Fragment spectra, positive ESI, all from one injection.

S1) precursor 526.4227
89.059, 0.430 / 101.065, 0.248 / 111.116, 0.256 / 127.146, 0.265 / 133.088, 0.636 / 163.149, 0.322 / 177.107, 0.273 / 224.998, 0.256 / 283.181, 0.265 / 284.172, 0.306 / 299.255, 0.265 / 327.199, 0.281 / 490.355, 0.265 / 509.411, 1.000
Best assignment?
Low-mass fragments fit 163.149 C12H19+, 111.116 C8H15+, 89.059 C4H9O2+. Commonly read as 89.059 (polyethylene glycol unit), though other structures fit. Observed at 6.7 min.

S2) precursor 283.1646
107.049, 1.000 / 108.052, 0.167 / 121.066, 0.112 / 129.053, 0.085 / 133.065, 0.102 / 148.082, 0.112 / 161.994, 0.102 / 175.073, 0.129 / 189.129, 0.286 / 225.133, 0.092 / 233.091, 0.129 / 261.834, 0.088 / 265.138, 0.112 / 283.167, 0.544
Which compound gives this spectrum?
Ranked ion formulas (unconfirmed): C14H23N2O4+ (53% of fragment height). Observed at 4.3 min.

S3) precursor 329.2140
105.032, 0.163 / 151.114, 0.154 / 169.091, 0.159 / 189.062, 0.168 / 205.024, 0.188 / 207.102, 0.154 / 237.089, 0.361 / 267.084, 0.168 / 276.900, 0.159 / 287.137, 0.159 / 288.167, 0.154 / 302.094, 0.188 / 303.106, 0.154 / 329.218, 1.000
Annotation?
Ion formula probably C15H29N4O4+. This scan alone may not settle the call. Some main peaks are unassigned, so the spectrum may be mixed. Observed at 2.9 min.

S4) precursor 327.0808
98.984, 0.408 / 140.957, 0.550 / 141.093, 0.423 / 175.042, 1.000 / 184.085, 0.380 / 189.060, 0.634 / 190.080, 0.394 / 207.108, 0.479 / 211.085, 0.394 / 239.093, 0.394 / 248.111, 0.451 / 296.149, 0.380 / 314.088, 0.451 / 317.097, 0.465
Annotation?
Low-mass fragments fit 141.093 C8H13O2+. Observed at 2.7 min.

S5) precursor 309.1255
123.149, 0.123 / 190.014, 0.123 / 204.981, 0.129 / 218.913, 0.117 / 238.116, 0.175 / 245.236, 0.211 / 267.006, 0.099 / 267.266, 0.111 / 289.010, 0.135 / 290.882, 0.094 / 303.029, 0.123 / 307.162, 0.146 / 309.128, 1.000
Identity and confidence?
Ion formula probably C18H22KO2+. This ion alone may not settle the call. Observed at 6.9 min.

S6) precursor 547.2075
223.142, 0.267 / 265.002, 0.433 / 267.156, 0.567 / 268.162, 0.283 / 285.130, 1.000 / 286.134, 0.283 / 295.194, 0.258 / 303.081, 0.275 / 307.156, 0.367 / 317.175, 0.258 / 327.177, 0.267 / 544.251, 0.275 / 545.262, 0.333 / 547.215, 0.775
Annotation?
Ion formula probably C26H36NaO11+. This ion alone may not settle the call. Observed at 3.0 min.
Peak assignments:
m/z 547.215 C26H36NaO11+ precursor
m/z 307.156 C17H23O5+
m/z 303.081 C14H16NaO6+
m/z 295.194 C17H27O4+
m/z 267.156 C13H24NaO4+

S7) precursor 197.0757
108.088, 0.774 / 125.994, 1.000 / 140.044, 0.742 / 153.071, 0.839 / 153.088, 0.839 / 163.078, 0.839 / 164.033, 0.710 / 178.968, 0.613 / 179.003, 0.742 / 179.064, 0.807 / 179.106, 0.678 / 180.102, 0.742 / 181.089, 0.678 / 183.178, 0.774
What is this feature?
Ion formula probably C8H14NaO4+. This ion alone may not settle the call. Observed at 2.7 min.

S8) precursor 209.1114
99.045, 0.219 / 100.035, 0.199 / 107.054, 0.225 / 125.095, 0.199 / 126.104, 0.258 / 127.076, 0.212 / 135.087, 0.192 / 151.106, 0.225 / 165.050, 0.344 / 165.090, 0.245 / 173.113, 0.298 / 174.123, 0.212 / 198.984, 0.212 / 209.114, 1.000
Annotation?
Low-mass fragments fit 151.106 C5H15N2O3+. Observed at 2.7 min.

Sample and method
Instrument: maXis
Method: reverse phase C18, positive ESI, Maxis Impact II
Run type: blank
Title: Lululemon clothes study
Accession: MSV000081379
